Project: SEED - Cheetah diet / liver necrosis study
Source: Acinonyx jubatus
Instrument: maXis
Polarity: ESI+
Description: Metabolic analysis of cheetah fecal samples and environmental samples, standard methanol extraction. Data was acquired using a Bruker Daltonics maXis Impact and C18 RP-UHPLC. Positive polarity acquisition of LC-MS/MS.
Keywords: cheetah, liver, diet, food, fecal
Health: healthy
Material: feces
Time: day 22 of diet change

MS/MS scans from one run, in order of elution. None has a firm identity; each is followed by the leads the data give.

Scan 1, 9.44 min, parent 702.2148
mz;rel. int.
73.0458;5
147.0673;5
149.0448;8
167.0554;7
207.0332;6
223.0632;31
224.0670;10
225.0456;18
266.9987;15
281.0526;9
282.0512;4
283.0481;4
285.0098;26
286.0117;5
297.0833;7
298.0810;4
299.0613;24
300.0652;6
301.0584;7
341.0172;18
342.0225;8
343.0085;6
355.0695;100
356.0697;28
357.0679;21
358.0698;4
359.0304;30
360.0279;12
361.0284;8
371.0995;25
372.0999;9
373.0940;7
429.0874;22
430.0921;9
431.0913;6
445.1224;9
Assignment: Reads as siloxane background ion. Estimated probability 0.95.

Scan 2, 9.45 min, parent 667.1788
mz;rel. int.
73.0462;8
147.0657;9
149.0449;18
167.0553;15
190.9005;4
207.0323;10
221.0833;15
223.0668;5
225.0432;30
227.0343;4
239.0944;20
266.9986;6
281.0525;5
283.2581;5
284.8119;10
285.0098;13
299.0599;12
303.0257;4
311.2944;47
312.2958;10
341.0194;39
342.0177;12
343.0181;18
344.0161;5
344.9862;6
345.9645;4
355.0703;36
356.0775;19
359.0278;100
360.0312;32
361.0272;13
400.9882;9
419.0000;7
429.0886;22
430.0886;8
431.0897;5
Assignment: Reads as siloxane background ion. Estimated probability 0.95.

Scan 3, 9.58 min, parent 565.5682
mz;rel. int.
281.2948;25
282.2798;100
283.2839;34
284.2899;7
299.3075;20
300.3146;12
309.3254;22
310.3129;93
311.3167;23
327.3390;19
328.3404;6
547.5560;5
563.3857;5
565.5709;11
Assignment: Best ion formula, uncertain: C36H73N2O2+. This spectrum alone may not be enough to confirm it.

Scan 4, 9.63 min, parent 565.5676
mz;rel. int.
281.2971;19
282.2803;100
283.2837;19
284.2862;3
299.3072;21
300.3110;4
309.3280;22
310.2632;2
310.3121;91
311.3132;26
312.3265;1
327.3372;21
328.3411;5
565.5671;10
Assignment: Best ion formula, uncertain: C36H73N2O2+. This spectrum alone may not be enough to confirm it.

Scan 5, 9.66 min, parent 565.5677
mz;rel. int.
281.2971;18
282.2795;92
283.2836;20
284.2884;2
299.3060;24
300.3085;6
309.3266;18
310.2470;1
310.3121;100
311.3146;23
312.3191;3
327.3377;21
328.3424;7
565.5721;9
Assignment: Best ion formula, uncertain: C36H73N2O2+. This spectrum alone may not be enough to confirm it.

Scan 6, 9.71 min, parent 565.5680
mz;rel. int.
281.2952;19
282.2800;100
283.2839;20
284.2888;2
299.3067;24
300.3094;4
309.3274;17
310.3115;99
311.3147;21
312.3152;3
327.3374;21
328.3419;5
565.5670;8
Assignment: [M+H]+ of C36H72N2O2; probably N-[2-(hexadecanoylamino)ethyl]octadecanamide, CCCCCCCCCCCCCCCCCC(=O)NCCNC(=O)CCCCCCCCCCCCCCC or a near isomer. Class: Fatty Acyls. Estimated probability 0.73.
Assigned peaks: m/z 281.2952 C18H37N2+; m/z 282.2800 C18H36NO+; m/z 299.3067 C18H39N2O+; m/z 309.3274 C20H41N2+; m/z 310.3115 C20H40NO+; m/z 327.3374 C20H43N2O+; m/z 565.5670 precursor
Structure candidates for C36H72N2O2 [M+H]+, most likely first: N-[2-(hexadecanoylamino)ethyl]octadecanamide, CCCCCCCCCCCCCCCCCC(=O)NCCNC(=O)CCCCCCCCCCCCCCC, p=73%; other, p=27%

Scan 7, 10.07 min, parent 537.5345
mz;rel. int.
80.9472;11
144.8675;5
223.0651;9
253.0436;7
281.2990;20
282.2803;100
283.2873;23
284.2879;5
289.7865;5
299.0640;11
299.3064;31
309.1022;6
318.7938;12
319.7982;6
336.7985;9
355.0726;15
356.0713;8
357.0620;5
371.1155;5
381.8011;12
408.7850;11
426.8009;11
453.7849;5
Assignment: Tentatively N-[2-(hexadecanoylamino)ethyl]hexadecanamide, CCCCCCCCCCCCCCCC(=O)NCCNC(=O)CCCCCCCCCCCCCCC or a related isomer (C34H68N2O2, [M+H]+). Class: Fatty Acyls. Estimated probability 0.62.
Assigned peaks: m/z 282.2803 C18H36NO+; m/z 299.3064 C18H39N2O+
Structure candidates for C34H68N2O2 [M+H]+, most likely first: N-[2-(hexadecanoylamino)ethyl]hexadecanamide, CCCCCCCCCCCCCCCC(=O)NCCNC(=O)CCCCCCCCCCCCCCC, p=62%; other, p=38%

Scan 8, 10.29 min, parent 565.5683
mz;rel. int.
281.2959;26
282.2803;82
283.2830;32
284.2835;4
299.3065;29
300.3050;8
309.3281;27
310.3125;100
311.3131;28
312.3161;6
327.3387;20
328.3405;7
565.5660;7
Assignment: Best ion formula, uncertain: C36H73N2O2+. This spectrum alone may not be enough to confirm it.

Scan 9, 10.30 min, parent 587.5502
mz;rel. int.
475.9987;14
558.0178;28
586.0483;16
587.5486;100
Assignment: Reads as inorganic or metal-containing ion. This scan alone may not settle the call. Estimated probability 0.78.

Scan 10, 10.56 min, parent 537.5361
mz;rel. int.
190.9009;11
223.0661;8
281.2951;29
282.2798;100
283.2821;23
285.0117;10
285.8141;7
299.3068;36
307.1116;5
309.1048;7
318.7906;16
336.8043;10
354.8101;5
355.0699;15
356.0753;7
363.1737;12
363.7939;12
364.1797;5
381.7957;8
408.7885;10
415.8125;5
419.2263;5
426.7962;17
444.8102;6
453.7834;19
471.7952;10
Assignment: Tentatively N-[2-(hexadecanoylamino)ethyl]hexadecanamide, CCCCCCCCCCCCCCCC(=O)NCCNC(=O)CCCCCCCCCCCCCCC or a related isomer (C34H68N2O2, [M+H]+). Class: Fatty Acyls. Estimated probability 0.63.
Assigned peaks: m/z 281.2951 C18H37N2+; m/z 282.2798 C18H36NO+; m/z 299.3068 C18H39N2O+
Structure candidates for C34H68N2O2 [M+H]+, most likely first: N-[2-(hexadecanoylamino)ethyl]hexadecanamide, CCCCCCCCCCCCCCCC(=O)NCCNC(=O)CCCCCCCCCCCCCCC, p=63%; other, p=37%

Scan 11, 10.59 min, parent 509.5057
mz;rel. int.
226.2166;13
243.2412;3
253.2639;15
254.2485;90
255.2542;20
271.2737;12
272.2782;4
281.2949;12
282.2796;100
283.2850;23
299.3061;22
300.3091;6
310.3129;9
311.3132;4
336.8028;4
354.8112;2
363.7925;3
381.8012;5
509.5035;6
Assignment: Tentatively N-[2-(tetradecanoylamino)ethyl]hexadecanamide, CCCCCCCCCCCCCCCC(=O)NCCNC(=O)CCCCCCCCCCCCC or a related isomer (C32H64N2O2, [M+H]+). Class: Fatty Acyls. Estimated probability 0.50.
Assigned peaks: m/z 226.2166 C14H28NO+; m/z 253.2639 C16H33N2+; m/z 254.2485 C16H32NO+; m/z 271.2737 C16H35N2O+; m/z 281.2949 C18H37N2+; m/z 282.2796 C18H36NO+; m/z 299.3061 C18H39N2O+; m/z 509.5035 precursor
Structure candidates for C32H64N2O2 [M+H]+, most likely first: N-[2-(tetradecanoylamino)ethyl]hexadecanamide, CCCCCCCCCCCCCCCC(=O)NCCNC(=O)CCCCCCCCCCCCC, p=50%; other, p=50%

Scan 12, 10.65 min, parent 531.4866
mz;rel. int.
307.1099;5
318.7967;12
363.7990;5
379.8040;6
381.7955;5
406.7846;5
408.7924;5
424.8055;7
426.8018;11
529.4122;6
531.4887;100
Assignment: The ion is C32H64N2NaO2+. This ion alone may not settle the call.

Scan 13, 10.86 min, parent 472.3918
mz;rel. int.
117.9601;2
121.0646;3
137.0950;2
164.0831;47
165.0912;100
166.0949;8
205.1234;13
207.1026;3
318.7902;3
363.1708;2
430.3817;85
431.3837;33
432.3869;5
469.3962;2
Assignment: Precursor loses C2H2O to 430.3817. Ranked ion formulas (unconfirmed): C27H55NO3P+, score 0.25.

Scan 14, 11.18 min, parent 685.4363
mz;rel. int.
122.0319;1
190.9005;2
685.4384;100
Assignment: Reads as siloxane background ion. This scan alone may not settle the call. Estimated probability 0.93.

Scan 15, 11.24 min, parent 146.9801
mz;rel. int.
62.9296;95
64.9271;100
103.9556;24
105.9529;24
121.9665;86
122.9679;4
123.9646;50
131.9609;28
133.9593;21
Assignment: Reads as inorganic or metal-containing ion. Estimated probability 0.80.

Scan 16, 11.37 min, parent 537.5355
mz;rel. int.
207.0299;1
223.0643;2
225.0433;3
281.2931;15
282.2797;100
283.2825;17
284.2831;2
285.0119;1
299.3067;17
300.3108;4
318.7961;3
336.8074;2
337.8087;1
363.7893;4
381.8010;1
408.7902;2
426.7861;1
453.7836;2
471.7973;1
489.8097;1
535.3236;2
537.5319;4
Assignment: Tentatively N-[2-(hexadecanoylamino)ethyl]hexadecanamide, CCCCCCCCCCCCCCCC(=O)NCCNC(=O)CCCCCCCCCCCCCCC or a related isomer (C34H68N2O2, [M+H]+). Class: Fatty Acyls. Estimated probability 0.65.
Assigned peaks: m/z 282.2797 C18H36NO+; m/z 299.3067 C18H39N2O+; m/z 537.5319 precursor
Structure candidates for C34H68N2O2 [M+H]+, most likely first: N-[2-(hexadecanoylamino)ethyl]hexadecanamide, CCCCCCCCCCCCCCCC(=O)NCCNC(=O)CCCCCCCCCCCCCCC, p=65%; other, p=35%
